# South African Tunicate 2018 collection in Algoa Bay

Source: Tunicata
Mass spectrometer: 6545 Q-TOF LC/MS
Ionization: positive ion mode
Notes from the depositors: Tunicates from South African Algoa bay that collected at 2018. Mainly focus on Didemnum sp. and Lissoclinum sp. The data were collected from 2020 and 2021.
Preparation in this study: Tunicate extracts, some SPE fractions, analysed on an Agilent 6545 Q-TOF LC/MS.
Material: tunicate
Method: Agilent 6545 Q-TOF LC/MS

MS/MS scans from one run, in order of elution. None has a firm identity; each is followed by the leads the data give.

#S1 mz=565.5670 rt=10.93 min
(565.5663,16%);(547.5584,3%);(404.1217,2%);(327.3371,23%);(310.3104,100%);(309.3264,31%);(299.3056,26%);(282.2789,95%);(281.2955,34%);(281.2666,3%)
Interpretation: Likely N-[2-(hexadecanoylamino)ethyl]octadecanamide, CCCCCCCCCCCCCCCCCC(=O)NCCNC(=O)CCCCCCCCCCCCCCC or a close isomer (C36H72N2O2, [M+H]+). Class: Fatty Acyls.
Peaks:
- 281.2955 = C18H37N2+
- 282.2789 = C18H36NO+
- 299.3056 = C18H39N2O+
- 309.3264 = C20H41N2+
- 310.3104 = C20H40NO+
- 327.3371 = C20H43N2O+
- 565.5663 = C36H73N2O2+ precursor
Possible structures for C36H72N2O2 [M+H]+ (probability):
- N-[2-(hexadecanoylamino)ethyl]octadecanamide, CCCCCCCCCCCCCCCCCC(=O)NCCNC(=O)CCCCCCCCCCCCCCC: 0.73
- something else: 0.27

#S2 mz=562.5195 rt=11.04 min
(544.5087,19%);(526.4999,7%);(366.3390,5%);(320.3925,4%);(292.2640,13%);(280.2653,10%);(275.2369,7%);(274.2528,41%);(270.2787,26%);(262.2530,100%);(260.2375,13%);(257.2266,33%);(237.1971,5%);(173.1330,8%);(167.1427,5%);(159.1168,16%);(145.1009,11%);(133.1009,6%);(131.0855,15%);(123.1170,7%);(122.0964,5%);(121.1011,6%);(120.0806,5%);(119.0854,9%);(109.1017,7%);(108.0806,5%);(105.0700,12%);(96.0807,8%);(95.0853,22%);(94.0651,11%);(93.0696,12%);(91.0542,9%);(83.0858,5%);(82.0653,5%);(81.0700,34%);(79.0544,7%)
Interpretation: A weak lead: Cer 36:3;O2, C36H67NO3, [M+H]+.
Peaks:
- 79.0544 = C6H7+
- 81.0700 = C6H9+
- 82.0653 = C5H8N+
- 83.0858 = C6H11+
- 91.0542 = C7H7+
- 93.0696 = C7H9+
- 94.0651 = C6H8N+
- 95.0853 = C7H11+
- 96.0807 = C6H10N+
- 105.0700 = C8H9+
- 108.0806 = C7H10N+
- 109.1017 = C8H13+
- 119.0854 = C9H11+
- 120.0806 = C8H10N+
- 121.1011 = C9H13+
- 122.0964 = C8H12N+
- 123.1170 = C9H15+
- 131.0855 = C10H11+
- 133.1009 = C10H13+
- 145.1009 = C11H13+
- 159.1168 = C12H15+
- 167.1427 = C11H19O+
- 173.1330 = C13H17+
- 257.2266 = C19H29+
- 260.2375 = C18H30N+
- 262.2530 = C18H32N+
- 270.2787 = C17H36NO+
- 274.2528 = C19H32N+
- 275.2369 = C19H31O+
- 292.2640 = C19H34NO+
- 366.3390 = C23H44NO2+
- 526.4999 = C36H64NO+ (loss of 2 H2O)
- 544.5087 = C36H66NO2+ (loss of H2O)

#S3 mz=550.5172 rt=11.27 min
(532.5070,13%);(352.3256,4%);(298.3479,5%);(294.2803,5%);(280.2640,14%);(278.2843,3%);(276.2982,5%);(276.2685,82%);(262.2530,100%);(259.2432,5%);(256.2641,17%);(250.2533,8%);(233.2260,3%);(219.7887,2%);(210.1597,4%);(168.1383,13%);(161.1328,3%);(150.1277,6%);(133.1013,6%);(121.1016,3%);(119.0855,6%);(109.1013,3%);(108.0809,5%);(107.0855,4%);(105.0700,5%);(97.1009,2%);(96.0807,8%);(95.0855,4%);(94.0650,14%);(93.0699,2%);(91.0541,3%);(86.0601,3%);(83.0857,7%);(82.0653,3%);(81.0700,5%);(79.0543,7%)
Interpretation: Likely formula C35H67NO3 ([M+H]+, ion C35H68NO3+).
Peaks:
- 79.0543 = C6H7+
- 81.0700 = C6H9+
- 83.0857 = C6H11+
- 94.0650 = C6H8N+
- 95.0855 = C7H11+
- 96.0807 = C6H10N+
- 105.0700 = C8H9+
- 108.0809 = C7H10N+
- 119.0855 = C9H11+
- 133.1013 = C10H13+
- 150.1277 = C10H16N+
- 168.1383 = C10H18NO+
- 250.2533 = C17H32N+
- 256.2641 = C16H34NO+
- 259.2432 = C19H31+
- 262.2530 = C18H32N+
- 276.2685 = C19H34N+
- 280.2640 = C18H34NO+
- 294.2803 = C19H36NO+
- 298.3479 = C20H44N+
- 532.5070 = C35H66NO2+ (loss of H2O)

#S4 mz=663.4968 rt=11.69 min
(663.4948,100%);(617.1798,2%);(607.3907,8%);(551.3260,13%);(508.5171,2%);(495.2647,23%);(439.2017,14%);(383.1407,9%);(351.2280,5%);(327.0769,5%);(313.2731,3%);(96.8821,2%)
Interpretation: Composition C41H68NaO5+; not identified further. This ion alone may not settle the call.

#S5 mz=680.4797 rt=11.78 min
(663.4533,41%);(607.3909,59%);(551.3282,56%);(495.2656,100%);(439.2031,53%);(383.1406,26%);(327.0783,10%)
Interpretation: Likely Tris(2,4-di-tert-butylphenyl)phosphate, CC(C)(C)c1ccc(OP(=O)(Oc2ccc(C(C)(C)C)cc2C(C)(C)C)Oc2ccc(C(C)(C)C)cc2C(C)(C)C)c(C(C)(C)C)c1 (C42H63O4P, [M+NH4]+).
Peaks:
- 383.1406 = C22H24O4P+
- 439.2031 = C26H32O4P+
- 495.2656 = C30H40O4P+
- 551.3282 = C34H48O4P+
- 607.3909 = C38H56O4P+ (loss of C4H11N)
- 663.4533 = C42H64O4P+ (loss of NH3)
Possible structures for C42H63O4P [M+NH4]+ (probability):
- Tris(2,4-di-tert-butylphenyl)phosphate, CC(C)(C)c1ccc(OP(=O)(Oc2ccc(C(C)(C)C)cc2C(C)(C)C)Oc2ccc(C(C)(C)C)cc2C(C)(C)C)c(C(C)(C)C)c1: 0.84
- something else: 0.16

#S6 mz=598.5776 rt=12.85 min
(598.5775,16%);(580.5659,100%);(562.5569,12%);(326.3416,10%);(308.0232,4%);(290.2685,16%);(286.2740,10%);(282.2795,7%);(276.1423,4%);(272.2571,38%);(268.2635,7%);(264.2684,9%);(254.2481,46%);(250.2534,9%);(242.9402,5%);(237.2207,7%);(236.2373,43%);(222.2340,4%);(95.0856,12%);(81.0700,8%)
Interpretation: Probably Cer 37:0;O3, C37H75NO4, as [M+H]+.
Peaks:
- 81.0700 = C6H9+
- 95.0856 = C7H11+
- 236.2373 = C16H30N+
- 237.2207 = C16H29O+
- 250.2534 = C17H32N+
- 254.2481 = C16H32NO+
- 264.2684 = C18H34N+
- 268.2635 = C17H34NO+
- 272.2571 = C16H34NO2+
- 282.2795 = C18H36NO+
- 286.2740 = C17H36NO2+
- 290.2685 = C16H36NO3+
- 326.3416 = C21H44NO+
- 562.5569 = C37H72NO2+ (loss of 2 H2O)
- 580.5659 = C37H74NO3+ (loss of H2O)
- 598.5775 = C37H76NO4+ precursor

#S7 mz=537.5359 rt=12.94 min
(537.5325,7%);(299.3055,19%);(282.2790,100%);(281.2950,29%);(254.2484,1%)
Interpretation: Likely N-[2-(hexadecanoylamino)ethyl]hexadecanamide, CCCCCCCCCCCCCCCC(=O)NCCNC(=O)CCCCCCCCCCCCCCC or a close isomer (C34H68N2O2, [M+H]+). Class: Fatty Acyls.
Peaks:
- 281.2950 = C18H37N2+
- 282.2790 = C18H36NO+
- 299.3055 = C18H39N2O+
- 537.5325 = C34H69N2O2+ precursor
Possible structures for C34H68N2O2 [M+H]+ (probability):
- N-[2-(hexadecanoylamino)ethyl]hexadecanamide, CCCCCCCCCCCCCCCC(=O)NCCNC(=O)CCCCCCCCCCCCCCC: 0.73
- 2-hexyl-N-[2-(2-hexyldecanoylamino)ethyl]decanamide, CCCCCCCCC(CCCCCC)C(=O)NCCNC(=O)C(CCCCCC)CCCCCCCC: 0.04
- something else: 0.23

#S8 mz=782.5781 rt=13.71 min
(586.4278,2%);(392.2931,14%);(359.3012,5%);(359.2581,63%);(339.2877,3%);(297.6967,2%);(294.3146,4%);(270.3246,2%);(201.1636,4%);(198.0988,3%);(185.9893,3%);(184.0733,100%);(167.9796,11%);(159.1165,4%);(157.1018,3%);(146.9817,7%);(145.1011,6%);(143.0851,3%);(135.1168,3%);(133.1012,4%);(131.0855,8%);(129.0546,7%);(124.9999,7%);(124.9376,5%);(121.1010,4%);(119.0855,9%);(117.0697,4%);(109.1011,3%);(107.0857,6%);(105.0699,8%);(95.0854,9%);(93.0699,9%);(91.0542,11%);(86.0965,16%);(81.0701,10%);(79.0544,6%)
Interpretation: Fragments with one fitting formula: 145.1011 C11H13+, 131.0855 C10H11+, 119.0855 C9H11+, 107.0857 C8H11+, 105.0699 C8H9+, 95.0854 C7H11+, 93.0699 C7H9+, 91.0542 C7H7+, 86.0965 C5H12N+, 81.0701 C6H9+, 79.0544 C6H7+.
